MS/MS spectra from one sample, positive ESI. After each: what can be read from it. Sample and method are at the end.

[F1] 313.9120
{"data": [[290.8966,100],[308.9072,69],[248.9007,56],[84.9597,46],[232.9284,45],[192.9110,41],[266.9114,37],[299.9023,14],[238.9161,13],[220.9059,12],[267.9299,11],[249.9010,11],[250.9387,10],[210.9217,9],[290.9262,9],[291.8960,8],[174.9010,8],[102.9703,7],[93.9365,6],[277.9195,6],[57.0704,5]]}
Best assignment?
Likely inorganic or metal-containing ion. Estimated probability 0.80. Observed at 6.3 min.

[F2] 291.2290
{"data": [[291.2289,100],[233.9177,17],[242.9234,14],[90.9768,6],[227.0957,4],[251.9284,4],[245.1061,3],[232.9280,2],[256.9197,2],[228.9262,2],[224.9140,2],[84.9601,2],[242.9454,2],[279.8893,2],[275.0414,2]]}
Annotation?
Composition C17H32NaO2+; not identified further. Another ion of the same compound would help confirm this. Observed at 6.5 min.

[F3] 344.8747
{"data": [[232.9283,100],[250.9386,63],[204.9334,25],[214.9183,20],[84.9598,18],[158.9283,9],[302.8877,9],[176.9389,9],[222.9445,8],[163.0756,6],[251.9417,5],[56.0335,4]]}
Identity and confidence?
Likely inorganic or metal-containing ion. Estimated probability 0.80. Observed at 6.8 min.

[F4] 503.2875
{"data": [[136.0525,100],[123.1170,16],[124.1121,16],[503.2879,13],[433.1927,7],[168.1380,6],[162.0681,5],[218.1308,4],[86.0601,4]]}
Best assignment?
By mass alone: 124.1121 C8H14N+, 123.1170 C9H15+. Observed at 6.8 min.

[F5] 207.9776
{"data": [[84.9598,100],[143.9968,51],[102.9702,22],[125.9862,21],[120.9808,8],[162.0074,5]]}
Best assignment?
Likely inorganic or metal-containing ion. Estimated probability 0.80. Observed at 6.8 min.

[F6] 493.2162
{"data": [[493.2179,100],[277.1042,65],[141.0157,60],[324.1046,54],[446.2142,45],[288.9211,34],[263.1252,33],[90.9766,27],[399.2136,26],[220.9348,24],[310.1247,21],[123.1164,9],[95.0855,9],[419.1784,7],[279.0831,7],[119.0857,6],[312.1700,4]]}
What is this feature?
By mass alone: 123.1164 C9H15+, 119.0857 C9H11+, 95.0855 C7H11+. Observed at 6.4 min.

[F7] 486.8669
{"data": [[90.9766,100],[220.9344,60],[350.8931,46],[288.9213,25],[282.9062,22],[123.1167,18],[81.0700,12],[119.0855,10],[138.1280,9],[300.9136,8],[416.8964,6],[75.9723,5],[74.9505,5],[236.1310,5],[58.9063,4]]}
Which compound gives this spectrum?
Likely inorganic or metal-containing ion. Estimated probability 0.80. Observed at 6.8 min.

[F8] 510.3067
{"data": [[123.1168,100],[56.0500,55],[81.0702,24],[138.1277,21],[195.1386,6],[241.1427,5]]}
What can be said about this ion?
Best ion formula, uncertain: C27H44NO8+. Estimated probability 0.85. Observed at 6.4 min.
Peak formulas, by exact mass: m/z 56.0500 C3H6N+ | m/z 81.0702 C6H9+ | m/z 123.1168 C9H15+ | m/z 138.1277 C9H16N+ | m/z 195.1386 C12H19O2+ | m/z 241.1427 C13H21O4+

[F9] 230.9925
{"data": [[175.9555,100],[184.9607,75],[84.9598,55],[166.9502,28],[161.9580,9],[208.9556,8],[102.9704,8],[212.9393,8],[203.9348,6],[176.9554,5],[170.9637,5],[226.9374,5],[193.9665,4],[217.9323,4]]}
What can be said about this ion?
Likely inorganic or metal-containing ion. Estimated probability 0.80. Observed at 6.0 min.

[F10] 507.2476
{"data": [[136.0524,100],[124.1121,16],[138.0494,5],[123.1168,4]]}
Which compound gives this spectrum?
By mass alone: 124.1121 C8H14N+. Ranked ion formulas (unconfirmed): C29H35N2O6+ (score 0.25, explains 64%). Observed at 6.8 min.

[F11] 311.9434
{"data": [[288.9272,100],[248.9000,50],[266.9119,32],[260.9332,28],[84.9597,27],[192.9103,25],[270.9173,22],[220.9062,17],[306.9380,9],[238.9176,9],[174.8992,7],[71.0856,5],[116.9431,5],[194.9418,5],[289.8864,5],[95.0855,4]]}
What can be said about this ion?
Likely inorganic or metal-containing ion. Estimated probability 0.80. Observed at 6.1 min.

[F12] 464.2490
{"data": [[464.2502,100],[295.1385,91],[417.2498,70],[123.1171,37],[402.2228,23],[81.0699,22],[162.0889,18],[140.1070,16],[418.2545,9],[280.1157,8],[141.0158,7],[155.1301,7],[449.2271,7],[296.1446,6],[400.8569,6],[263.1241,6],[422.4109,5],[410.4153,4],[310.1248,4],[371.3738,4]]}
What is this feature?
By mass alone: 140.1070 C8H14NO+, 123.1171 C9H15+, 81.0699 C6H9+. Observed at 6.4 min.

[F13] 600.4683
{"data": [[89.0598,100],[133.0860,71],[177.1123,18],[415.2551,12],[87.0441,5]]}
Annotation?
Likely Polidocanol, CCCCCCCCCCCCOCCOCCOCCOCCOCCOCCOCCOCCOCCO or a close isomer (C30H62O10, [M+NH4]+). Estimated probability 0.86. Observed at 6.8 min.
Chance of each structure for C30H62O10 [M+NH4]+: Polidocanol, CCCCCCCCCCCCOCCOCCOCCOCCOCCOCCOCCOCCOCCO: 0.86 | something else: 0.14
Peak formulas, by exact mass: m/z 87.0441 C4H7O2+ | m/z 89.0598 C4H9O2+ | m/z 133.0860 C6H13O3+ | m/z 177.1123 C8H17O4+ | m/z 415.2551 C18H39O10+

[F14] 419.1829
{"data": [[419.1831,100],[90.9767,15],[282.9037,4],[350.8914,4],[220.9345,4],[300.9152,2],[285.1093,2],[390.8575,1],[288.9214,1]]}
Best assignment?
Composition C24H28NaO5+; not identified further. Another ion of the same compound would help confirm this. Observed at 6.5 min.

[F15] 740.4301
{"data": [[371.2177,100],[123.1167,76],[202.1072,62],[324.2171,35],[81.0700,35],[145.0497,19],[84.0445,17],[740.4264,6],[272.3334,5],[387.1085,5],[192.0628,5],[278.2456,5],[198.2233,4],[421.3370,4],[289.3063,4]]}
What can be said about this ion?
By mass alone: 123.1167 C9H15+, 84.0445 C4H6NO+, 81.0700 C6H9+. Observed at 6.1 min.

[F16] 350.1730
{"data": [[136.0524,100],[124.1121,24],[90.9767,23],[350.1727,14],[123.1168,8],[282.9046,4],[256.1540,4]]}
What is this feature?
By mass alone: 124.1121 C8H14N+, 123.1168 C9H15+. Observed at 6.2 min.

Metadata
MS platform: Q Exactive
Study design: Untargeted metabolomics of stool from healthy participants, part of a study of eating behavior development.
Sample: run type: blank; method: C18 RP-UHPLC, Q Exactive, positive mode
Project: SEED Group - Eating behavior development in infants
